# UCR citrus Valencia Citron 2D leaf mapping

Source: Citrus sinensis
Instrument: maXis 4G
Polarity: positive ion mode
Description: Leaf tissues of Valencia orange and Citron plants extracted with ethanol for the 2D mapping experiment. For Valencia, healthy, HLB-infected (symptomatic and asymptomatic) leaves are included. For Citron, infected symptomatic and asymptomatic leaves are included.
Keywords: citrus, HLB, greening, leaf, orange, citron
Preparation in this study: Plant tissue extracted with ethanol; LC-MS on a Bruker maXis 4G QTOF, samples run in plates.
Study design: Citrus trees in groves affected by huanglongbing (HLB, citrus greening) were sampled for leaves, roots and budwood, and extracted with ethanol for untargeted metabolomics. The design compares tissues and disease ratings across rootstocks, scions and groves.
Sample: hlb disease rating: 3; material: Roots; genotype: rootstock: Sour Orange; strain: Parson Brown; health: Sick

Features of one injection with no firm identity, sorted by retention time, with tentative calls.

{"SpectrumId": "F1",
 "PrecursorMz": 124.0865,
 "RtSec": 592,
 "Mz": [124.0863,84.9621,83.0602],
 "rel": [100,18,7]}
Ion formula C6H10N3+; adduct and structure open. A better scan would help confirm this.

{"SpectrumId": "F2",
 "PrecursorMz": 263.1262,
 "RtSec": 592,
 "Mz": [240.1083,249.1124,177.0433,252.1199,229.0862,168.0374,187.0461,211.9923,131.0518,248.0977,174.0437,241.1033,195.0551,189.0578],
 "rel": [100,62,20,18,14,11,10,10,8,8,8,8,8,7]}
Tentative composition C15H19O4+. Another ion of the same compound would help confirm this. Much of the strong signal is not assigned to this ion.

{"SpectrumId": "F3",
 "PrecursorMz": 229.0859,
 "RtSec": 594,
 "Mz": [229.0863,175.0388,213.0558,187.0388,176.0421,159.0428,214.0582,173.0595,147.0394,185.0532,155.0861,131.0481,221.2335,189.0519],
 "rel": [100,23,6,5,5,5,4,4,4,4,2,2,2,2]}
Ion C14H13O3+, likely [M+H]+ of C14H12O3; structure open. Likely class: Coumarins and derivatives. (p = 0.80).
Annotated peaks: 131.0481 C9H7O+ (C5H6O2 lost); 155.0861 C12H11+ (C2H2O3 lost); 159.0428 C10H7O2+ (C4H6O lost); 173.0595 C11H9O2+ (C3H4O lost); 175.0388 C10H7O3+ (C4H6 lost); 187.0388 C11H7O3+ (C3H6 lost); 213.0558 C13H9O3+ (CH4 lost); 229.0863 C14H13O3+ precursor
Structure candidates for C14H12O3 [M+H]+, most likely first: Seselin, CC1(C)C=Cc2c(ccc3ccc(=O)oc23)O1 (9%); angenomalin, C=C(C)C1Cc2c(ccc3ccc(=O)oc23)O1 (7%); other (84%)
